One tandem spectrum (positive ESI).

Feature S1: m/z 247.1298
mz 72.0805 abund 186 (C4H10N+), mz 84.0454 abund 313 (C4H6NO+), mz 85.0533 abund 93, mz 86.0625 abund 99, mz 86.0977 abund 88, mz 98.0596 abund 145 (C5H8NO+), mz 100.0760 abund 172 (C5H10NO+), mz 116.0695 abund 118, mz 118.0870 abund 77 (C5H12NO2+), mz 129.1018 abund 122 (C6H13N2O+), mz 130.0509 abund 88 (C5H8NO3+), mz 132.0650 abund 192 (C5H10NO3+), mz 142.0857 abund 102 (C7H12NO2+), mz 150.0538 abund 80, mz 156.1023 abund 111 (C8H14NO2+ loss of C2H5NO3), mz 171.1537 abund 85, mz 184.0980 abund 263 (C9H14NO3+ loss of CH5NO2), mz 201.1610 abund 1000, mz 202.1613 abund 145
Which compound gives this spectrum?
Ion formula probably C10H19N2O5+. The call may need more than this one scan. tR 0.7 min.

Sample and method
Sample origin: Acinonyx jubatus
Mass spectrometer: maXis
Preparation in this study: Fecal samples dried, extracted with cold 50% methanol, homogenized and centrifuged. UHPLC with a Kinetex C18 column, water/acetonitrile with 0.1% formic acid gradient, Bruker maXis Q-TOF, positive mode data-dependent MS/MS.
Method: C18 UHPLC, maXis Q-TOF, positive mode
Extract: 50% methanol
Material: feces
Treatment: diet transition phase 2
Data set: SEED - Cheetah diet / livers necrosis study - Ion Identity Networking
